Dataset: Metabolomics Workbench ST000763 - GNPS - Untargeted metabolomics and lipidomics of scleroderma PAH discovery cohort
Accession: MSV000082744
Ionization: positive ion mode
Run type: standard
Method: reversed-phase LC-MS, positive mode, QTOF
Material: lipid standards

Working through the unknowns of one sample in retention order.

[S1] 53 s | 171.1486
(83.085,12) "C6H11+ (C3H8N2O lost)"|(129.062,12)|(129.102,4) "C6H13N2O+ (C3H6 lost)"|(171.149,100) "precursor"
Interpretation: Likely formula C9H18N2O ([M+H]+, ion C9H19N2O+). Likely class: Carboxylic acids and derivatives. (p = 0.89)

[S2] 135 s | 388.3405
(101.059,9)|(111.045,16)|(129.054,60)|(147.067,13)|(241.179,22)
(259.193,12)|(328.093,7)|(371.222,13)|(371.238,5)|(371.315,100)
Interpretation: Precursor loses NH3 to 371.315. Ranked ion formulas (unconfirmed): C22H46NO4+ (46% of fragment height). If C22H46NO4+: fragment formulas: 371.315 C22H43O4+, 129.054 C6H9O3+, 111.045 C6H7O2+.

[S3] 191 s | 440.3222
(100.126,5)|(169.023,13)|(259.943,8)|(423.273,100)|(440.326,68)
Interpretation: Ion formula probably C22H48O6P+. The selected precursor is its M+1 isotope peak.
